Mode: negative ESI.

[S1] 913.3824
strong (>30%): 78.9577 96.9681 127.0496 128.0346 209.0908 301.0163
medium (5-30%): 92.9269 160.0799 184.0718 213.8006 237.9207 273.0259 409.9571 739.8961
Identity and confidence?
Not annotated.

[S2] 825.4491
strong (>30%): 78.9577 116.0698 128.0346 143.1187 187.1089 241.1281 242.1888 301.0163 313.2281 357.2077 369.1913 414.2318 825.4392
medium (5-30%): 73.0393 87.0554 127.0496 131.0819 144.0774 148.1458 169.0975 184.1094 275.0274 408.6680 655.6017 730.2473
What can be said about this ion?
No annotation.

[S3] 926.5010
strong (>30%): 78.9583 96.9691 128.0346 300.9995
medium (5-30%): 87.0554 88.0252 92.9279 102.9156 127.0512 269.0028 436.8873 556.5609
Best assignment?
No annotation.

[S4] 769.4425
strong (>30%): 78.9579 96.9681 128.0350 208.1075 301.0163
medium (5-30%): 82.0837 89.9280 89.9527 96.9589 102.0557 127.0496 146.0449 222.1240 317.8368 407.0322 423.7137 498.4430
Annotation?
No annotation.

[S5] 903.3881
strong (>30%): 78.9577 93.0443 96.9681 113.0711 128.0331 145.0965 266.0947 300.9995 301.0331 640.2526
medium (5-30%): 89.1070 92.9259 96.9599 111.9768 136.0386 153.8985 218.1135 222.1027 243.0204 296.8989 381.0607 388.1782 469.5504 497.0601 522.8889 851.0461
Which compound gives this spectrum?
Unknown.

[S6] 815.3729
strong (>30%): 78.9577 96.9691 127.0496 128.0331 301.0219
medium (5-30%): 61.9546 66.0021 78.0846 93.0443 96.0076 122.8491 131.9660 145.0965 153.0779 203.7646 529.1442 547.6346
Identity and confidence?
No annotation.

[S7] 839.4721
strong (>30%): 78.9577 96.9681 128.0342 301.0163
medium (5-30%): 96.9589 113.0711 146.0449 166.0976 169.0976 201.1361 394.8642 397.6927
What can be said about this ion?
Unassigned.

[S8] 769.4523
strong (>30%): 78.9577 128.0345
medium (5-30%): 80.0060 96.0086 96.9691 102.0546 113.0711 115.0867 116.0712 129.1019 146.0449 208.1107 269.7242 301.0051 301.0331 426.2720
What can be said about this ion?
Unknown.

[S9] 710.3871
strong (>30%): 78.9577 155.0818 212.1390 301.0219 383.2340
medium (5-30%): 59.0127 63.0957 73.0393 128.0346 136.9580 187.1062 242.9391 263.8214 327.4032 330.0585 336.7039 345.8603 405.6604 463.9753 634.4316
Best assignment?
Not annotated.

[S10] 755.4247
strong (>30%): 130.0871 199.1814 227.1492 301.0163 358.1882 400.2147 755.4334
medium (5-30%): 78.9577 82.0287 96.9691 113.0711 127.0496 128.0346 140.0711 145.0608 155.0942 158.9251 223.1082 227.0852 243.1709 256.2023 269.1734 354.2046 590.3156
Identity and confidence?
No annotation.

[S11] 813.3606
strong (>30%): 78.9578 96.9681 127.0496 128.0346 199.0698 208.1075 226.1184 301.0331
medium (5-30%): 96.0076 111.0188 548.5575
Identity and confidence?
No confident match or formula.

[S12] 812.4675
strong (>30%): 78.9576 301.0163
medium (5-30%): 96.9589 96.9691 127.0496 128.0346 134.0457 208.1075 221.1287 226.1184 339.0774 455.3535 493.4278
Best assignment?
Not annotated.

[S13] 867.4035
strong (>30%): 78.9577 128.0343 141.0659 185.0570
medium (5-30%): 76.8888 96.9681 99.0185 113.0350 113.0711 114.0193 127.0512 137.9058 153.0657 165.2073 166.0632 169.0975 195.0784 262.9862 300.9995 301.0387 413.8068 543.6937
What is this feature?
No annotation.

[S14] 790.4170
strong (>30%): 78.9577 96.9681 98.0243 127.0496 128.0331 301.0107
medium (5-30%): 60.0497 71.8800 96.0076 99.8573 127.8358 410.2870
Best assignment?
No annotation.

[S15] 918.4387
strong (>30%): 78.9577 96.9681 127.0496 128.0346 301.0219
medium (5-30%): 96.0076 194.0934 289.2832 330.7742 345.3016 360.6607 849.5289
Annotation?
Not annotated.

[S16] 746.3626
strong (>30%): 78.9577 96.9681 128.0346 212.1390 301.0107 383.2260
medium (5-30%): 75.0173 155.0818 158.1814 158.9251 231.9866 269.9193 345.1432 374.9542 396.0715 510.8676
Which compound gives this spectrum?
Unassigned.

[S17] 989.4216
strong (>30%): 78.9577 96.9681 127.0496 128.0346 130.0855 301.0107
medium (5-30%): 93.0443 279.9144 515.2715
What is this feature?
Not annotated.

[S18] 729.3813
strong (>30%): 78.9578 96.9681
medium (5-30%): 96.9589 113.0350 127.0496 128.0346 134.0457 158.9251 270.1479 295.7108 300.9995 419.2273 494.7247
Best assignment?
No annotation.

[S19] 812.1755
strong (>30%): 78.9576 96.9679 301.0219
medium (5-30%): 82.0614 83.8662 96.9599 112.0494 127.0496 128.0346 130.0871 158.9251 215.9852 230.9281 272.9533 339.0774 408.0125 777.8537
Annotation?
Not annotated.

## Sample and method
Study organism: Rattus norvegicus
Instrument: Thermo Q Exactive HF-X Orbitrap
Method: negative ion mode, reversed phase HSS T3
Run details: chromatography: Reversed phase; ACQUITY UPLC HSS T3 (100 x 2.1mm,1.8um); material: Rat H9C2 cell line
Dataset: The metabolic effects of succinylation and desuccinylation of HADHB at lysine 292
